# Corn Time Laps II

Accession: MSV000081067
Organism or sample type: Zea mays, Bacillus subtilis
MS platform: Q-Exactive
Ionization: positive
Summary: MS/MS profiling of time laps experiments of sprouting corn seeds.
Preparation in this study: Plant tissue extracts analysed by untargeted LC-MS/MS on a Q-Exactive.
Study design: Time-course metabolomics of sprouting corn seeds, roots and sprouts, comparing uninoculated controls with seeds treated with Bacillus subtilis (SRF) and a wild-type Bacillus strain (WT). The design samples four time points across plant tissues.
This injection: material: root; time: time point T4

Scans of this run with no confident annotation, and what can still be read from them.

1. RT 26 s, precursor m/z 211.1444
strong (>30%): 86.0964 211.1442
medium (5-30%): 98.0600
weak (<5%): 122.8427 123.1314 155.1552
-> Ion C11H19N2O2+, likely [M+H]+ of C11H18N2O2; structure open.
Peak assignments: m/z 211.1442 C11H19N2O2+ (precursor) | m/z 155.1552 C9H19N2+ (loss of C2O2) | m/z 98.0600 C5H8NO+ | m/z 86.0964 C5H12N+

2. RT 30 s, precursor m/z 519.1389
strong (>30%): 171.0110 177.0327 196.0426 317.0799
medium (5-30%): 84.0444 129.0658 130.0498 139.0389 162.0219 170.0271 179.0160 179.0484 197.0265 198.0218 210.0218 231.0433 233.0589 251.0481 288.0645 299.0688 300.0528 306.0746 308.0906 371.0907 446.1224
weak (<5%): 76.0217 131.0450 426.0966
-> Ion C19H27N4O11S+, likely [M+H]+ of C19H26N4O11S; structure open.
Peak assignments: m/z 446.1224 C17H24N3O9S+ (loss of C2H3NO2) | m/z 426.0966 C17H20N3O8S+ (loss of C2H7NO3) | m/z 371.0907 C15H19N2O7S+ | m/z 317.0799 C12H17N2O6S+ | m/z 300.0528 C12H14NO6S+ | m/z 299.0688 C12H15N2O5S+ | m/z 210.0218 C9H8NO3S+ | m/z 198.0218 C8H8NO3S+ | m/z 197.0265 C9H9O3S+ | m/z 196.0426 C9H10NO2S+ | m/z 179.0160 C9H7O2S+ | m/z 171.0110 C7H7O3S+ | m/z 170.0271 C7H8NO2S+ | m/z 162.0219 C5H8NO3S+ | m/z 139.0389 C7H7O3+ | m/z 131.0450 C4H7N2O3+ | m/z 130.0498 C5H8NO3+ | m/z 129.0658 C5H9N2O2+ | m/z 84.0444 C4H6NO+ | m/z 76.0217 C2H6NS+

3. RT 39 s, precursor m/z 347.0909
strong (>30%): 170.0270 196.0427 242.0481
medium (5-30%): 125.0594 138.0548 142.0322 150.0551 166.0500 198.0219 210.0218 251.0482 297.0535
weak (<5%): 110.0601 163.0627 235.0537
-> Ion C13H19N2O7S+, likely [M+H]+ of C13H18N2O7S; structure open.
Peak assignments: m/z 297.0535 C12H13N2O5S+ (loss of CH6O2) | m/z 251.0482 C11H11N2O3S+ (loss of C2H8O4) | m/z 242.0481 C10H12NO4S+ | m/z 235.0537 C11H11N2O2S+ | m/z 210.0218 C9H8NO3S+ | m/z 198.0219 C8H8NO3S+ | m/z 196.0427 C9H10NO2S+ | m/z 170.0270 C7H8NO2S+ | m/z 166.0500 C8H8NO3+ | m/z 150.0551 C8H8NO2+ | m/z 142.0322 C6H8NOS+ | m/z 138.0548 C7H8NO2+ | m/z 125.0594 C7H9O2+ | m/z 110.0601 C6H8NO+

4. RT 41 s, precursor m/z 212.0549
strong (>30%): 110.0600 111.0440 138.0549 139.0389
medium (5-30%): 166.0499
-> [M+H]+ of C9H9NO5, probably DIMBOA, COc1ccc2c(c1)OC(O)C(=O)N2O.
Peak assignments: m/z 166.0499 C8H8NO3+ (loss of CH2O2) | m/z 139.0389 C7H7O3+ (loss of C2H3NO2) | m/z 138.0549 C7H8NO2+ (loss of C2H2O3) | m/z 111.0440 C6H7O2+ | m/z 110.0600 C6H8NO+
Structure candidates for C9H9NO5 [M+H]+, most likely first: 0.74 DIMBOA, COc1ccc2c(c1)OC(O)C(=O)N2O | 0.03 2,5-dihydroxy-7-methoxy-4H-1,4-benzoxazin-3-one, COc1cc(O)c2c(c1)OC(O)C(=O)N2 | 0.23 something else

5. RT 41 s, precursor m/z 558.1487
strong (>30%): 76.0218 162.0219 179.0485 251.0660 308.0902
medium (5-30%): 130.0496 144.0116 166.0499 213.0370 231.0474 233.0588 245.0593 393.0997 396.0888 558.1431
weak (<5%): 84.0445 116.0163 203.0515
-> Tentative composition C21H28N5O11S+.
Peak assignments: m/z 251.0660 C11H11N2O5+ | m/z 231.0474 C13H11O2S+ | m/z 213.0370 C13H9OS+ | m/z 166.0499 C8H8NO3+ | m/z 162.0219 C5H8NO3S+ | m/z 144.0116 C5H6NO2S+ | m/z 130.0496 C5H8NO3+ | m/z 116.0163 C4H6NOS+ | m/z 84.0445 C4H6NO+ | m/z 76.0218 C2H6NS+

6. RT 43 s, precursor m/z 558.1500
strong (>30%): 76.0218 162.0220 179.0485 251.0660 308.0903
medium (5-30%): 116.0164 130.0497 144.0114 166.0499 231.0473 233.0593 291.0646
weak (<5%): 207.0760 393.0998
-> Tentative composition C21H28N5O11S+.
Peak assignments: m/z 251.0660 C11H11N2O5+ | m/z 207.0760 C10H11N2O3+ | m/z 166.0499 C8H8NO3+ | m/z 162.0220 C5H8NO3S+ | m/z 144.0114 C5H6NO2S+ | m/z 130.0497 C5H8NO3+ | m/z 116.0164 C4H6NOS+ | m/z 76.0218 C2H6NS+

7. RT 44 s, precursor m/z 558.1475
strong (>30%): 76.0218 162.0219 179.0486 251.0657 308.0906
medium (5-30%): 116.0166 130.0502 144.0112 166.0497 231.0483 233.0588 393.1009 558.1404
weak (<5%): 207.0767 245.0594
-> Tentative composition C21H28N5O11S+.
Peak assignments: m/z 251.0657 C11H11N2O5+ | m/z 231.0483 C13H11O2S+ | m/z 207.0767 C10H11N2O3+ | m/z 166.0497 C8H8NO3+ | m/z 162.0219 C5H8NO3S+ | m/z 144.0112 C5H6NO2S+ | m/z 130.0502 C5H8NO3+ | m/z 116.0166 C4H6NOS+ | m/z 76.0218 C2H6NS+

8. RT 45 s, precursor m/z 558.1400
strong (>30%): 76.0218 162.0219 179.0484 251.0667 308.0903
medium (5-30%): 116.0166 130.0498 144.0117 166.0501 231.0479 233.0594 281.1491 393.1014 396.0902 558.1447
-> Tentative composition C21H29NNaO15+. A better scan would help confirm this.
Peak assignments: m/z 558.1447 C21H29NNaO15+ (precursor) | m/z 396.0902 C15H19NNaO10+ | m/z 308.0903 C18H14NO4+ | m/z 251.0667 C14H12NaO3+ | m/z 233.0594 C16H9O2+ | m/z 231.0479 C7H12NaO7+ | m/z 179.0484 C13H7O+ | m/z 166.0501 C8H8NO3+ | m/z 130.0498 C5H8NO3+
